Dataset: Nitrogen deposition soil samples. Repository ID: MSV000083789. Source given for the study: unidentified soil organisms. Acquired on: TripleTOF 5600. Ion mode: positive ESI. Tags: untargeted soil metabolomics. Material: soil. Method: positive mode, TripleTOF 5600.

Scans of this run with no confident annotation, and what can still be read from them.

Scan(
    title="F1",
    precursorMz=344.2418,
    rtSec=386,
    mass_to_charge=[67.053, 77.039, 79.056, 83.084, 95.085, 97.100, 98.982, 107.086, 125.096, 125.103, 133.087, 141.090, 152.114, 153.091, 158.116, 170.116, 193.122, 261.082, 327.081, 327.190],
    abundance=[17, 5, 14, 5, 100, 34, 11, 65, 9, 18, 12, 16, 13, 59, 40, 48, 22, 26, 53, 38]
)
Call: Best ion formula, uncertain: C18H34NO5+.

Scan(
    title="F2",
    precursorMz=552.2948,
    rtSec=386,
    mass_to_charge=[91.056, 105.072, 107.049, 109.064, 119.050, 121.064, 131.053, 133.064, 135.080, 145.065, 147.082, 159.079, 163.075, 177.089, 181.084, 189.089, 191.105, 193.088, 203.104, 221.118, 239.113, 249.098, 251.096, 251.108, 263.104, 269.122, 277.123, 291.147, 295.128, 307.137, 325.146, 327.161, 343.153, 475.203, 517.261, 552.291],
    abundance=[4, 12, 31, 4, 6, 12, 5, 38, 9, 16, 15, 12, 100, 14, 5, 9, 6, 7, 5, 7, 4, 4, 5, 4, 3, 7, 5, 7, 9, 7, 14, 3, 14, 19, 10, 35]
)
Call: Best ion formula, uncertain: C32H42NO7+. A better scan would help confirm this.
Peaks:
  552.291 = precursor
  517.261 = C32H37O6+ (H2O + NH3 lost)
  343.153 = C20H23O5+
  277.123 = C19H17O2+
  251.108 = C17H15O2+
  239.113 = C9H19O7+
  221.118 = C13H17O3+
  163.075 = C10H11O2+
  145.065 = C10H9O+
  135.080 = C9H11O+
  133.064 = C9H9O+
  119.050 = C8H7O+
  107.049 = C7H7O+

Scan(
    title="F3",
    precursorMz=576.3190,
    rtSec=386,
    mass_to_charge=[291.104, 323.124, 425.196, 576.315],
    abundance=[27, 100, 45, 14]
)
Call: Best ion formula, uncertain: C31H46NO9+.

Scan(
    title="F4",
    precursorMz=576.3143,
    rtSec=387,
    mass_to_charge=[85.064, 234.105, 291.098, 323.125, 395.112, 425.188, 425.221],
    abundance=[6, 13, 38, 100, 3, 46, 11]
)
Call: Best ion formula, uncertain: C31H46NO9+. Much of the strong signal is not assigned to this ion.

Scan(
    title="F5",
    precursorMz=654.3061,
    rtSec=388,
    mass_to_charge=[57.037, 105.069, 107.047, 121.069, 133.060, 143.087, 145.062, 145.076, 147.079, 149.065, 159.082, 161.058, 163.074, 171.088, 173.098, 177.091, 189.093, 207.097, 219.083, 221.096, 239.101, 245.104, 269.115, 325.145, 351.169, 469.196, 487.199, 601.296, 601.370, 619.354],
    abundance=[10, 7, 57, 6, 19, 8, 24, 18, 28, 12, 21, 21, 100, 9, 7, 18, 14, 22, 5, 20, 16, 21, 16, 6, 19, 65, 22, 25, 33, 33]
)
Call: Best ion formula, uncertain: C39H44NO8+. A better scan would help confirm this.

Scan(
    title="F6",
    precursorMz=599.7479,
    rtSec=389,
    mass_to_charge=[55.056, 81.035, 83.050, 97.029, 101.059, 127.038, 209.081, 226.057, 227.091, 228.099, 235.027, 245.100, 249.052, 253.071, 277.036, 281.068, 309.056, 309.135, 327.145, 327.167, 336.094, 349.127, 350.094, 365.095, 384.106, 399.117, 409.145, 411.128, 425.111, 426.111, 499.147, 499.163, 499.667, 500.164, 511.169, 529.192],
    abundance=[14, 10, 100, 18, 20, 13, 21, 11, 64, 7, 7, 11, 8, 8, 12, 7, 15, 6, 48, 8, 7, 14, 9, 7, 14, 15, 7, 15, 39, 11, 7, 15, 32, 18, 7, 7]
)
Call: Small ions: 97.029 C5H5O2+, 83.050 C5H7O+.

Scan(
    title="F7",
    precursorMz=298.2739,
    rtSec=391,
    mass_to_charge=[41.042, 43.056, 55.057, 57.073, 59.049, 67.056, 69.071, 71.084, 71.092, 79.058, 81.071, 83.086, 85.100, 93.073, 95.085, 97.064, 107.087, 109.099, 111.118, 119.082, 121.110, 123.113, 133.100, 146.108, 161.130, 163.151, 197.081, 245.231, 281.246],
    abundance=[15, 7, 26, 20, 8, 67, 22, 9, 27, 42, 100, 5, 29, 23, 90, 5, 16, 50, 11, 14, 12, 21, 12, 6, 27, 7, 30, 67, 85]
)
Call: Composition C18H36NO2+; not identified further. Much of the strong signal is not assigned to this ion.

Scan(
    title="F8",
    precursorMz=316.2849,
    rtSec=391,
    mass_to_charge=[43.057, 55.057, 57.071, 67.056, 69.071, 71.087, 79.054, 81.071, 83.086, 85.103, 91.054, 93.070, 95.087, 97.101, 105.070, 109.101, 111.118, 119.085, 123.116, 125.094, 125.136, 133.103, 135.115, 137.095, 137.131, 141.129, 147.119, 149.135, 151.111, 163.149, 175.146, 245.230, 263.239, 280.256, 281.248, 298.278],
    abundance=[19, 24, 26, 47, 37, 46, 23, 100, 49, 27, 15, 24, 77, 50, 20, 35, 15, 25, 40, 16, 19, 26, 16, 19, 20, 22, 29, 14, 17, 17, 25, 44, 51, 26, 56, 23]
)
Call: Composition C18H38NO3+; not identified further. This ion alone may not settle the call.

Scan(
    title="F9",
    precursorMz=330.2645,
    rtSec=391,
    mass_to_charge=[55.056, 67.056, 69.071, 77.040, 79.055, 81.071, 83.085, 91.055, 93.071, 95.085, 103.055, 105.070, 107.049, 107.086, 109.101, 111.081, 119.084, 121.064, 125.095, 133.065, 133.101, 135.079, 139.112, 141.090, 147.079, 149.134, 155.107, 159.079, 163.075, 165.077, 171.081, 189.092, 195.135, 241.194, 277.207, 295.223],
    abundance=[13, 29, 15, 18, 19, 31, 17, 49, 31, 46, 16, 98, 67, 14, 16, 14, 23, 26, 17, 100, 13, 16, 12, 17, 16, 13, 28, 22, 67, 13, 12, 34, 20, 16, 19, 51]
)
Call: Best ion formula, uncertain: C18H36NO4+.
Peaks:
  241.194 = C18H25+ (H11NO4 lost)
  163.075 = C10H11O2+
  155.107 = C9H15O2+
  141.090 = C8H13O2+
  139.112 = C9H15O+
  133.101 = C10H13+
  133.065 = C9H9O+
  121.064 = C8H9O+
  111.081 = C7H11O+
  109.101 = C8H13+
  107.086 = C8H11+
  107.049 = C7H7O+
  105.070 = C8H9+
  103.055 = C8H7+
  95.085 = C7H11+
  93.071 = C7H9+
  91.055 = C7H7+
  83.085 = C6H11+
  81.071 = C6H9+
  79.055 = C6H7+
  69.071 = C5H9+

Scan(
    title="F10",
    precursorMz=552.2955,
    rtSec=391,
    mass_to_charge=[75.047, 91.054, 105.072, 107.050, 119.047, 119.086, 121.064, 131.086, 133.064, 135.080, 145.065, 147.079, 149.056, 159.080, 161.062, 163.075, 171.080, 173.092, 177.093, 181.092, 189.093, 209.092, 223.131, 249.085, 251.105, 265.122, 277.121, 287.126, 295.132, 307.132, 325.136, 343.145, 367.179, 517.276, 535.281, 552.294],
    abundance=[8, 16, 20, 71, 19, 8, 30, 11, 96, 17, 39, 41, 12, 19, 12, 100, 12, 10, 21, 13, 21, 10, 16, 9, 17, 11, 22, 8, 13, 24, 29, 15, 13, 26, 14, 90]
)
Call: Best ion formula, uncertain: C32H42NO7+. A better scan would help confirm this.
Peaks:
  552.294 = precursor
  367.179 = C22H25NO4+•
  307.132 = C20H19O3+
  295.132 = C19H19O3+
  287.126 = C17H19O4+
  277.121 = C19H17O2+
  265.122 = C18H17O2+
  171.080 = C12H11O+
  163.075 = C10H11O2+
  159.080 = C11H11O+
  145.065 = C10H9O+
  135.080 = C9H11O+
  133.064 = C9H9O+
  131.086 = C10H11+
  121.064 = C8H9O+
  119.086 = C9H11+
  107.050 = C7H7O+
  91.054 = C7H7+

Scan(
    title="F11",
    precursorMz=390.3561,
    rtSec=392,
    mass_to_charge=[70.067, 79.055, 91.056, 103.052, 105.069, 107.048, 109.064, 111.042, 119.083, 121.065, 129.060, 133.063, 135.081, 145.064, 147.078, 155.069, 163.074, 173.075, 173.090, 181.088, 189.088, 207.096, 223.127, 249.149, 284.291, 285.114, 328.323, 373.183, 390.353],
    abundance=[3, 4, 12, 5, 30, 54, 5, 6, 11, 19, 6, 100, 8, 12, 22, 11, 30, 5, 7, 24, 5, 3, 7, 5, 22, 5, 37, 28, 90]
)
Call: Small ions: 135.081 C9H11O+, 105.069 C8H9+.

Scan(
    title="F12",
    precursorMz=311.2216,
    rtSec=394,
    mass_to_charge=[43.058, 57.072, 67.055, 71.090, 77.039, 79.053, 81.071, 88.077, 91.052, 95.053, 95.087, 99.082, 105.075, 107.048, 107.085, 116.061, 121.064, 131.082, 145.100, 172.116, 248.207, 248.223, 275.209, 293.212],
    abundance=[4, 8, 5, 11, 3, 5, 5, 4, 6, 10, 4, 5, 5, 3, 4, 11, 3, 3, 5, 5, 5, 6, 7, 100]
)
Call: Likely formula C18H30O4 ([M+H]+, ion C18H31O4+).
Peaks:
  293.212 = C18H29O3+ (H2O lost)
  145.100 = C11H13+
  116.061 = C9H8+•
  107.085 = C8H11+
  81.071 = C6H9+
  79.053 = C6H7+
  67.055 = C5H7+

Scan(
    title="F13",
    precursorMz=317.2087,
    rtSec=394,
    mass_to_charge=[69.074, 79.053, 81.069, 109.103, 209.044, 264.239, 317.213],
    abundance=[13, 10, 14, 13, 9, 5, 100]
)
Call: Best ion formula, uncertain: C20H29O3+. A better scan would help confirm this.

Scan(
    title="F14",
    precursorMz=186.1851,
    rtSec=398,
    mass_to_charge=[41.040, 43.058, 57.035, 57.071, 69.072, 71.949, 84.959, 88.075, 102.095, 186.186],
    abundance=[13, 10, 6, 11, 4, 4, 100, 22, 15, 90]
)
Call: Best ion formula, uncertain: C11H24NO+. The call may need more than this one scan. Much of the strong signal is not assigned to this ion.

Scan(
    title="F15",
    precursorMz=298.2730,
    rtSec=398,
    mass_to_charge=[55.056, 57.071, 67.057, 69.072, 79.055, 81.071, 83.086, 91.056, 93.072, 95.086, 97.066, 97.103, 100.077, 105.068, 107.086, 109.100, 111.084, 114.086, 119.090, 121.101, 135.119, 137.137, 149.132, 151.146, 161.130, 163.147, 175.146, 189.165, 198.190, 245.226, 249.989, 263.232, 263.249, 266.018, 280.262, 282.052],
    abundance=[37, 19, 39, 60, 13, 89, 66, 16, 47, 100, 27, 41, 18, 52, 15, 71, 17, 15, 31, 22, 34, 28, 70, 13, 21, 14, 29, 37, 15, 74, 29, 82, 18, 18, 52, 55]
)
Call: Composition C18H36NO2+; not identified further. Much of the strong signal is not assigned to this ion.

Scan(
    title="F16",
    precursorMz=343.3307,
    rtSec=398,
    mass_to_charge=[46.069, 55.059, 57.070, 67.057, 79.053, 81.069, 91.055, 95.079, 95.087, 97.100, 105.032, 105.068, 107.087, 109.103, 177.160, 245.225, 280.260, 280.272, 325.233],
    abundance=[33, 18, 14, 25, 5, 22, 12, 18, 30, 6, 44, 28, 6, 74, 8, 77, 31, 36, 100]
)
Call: Small ions: 97.100 C7H13+, 95.087 C7H11+, 91.055 C7H7+, 81.069 C6H9+, 57.070 C4H9+.
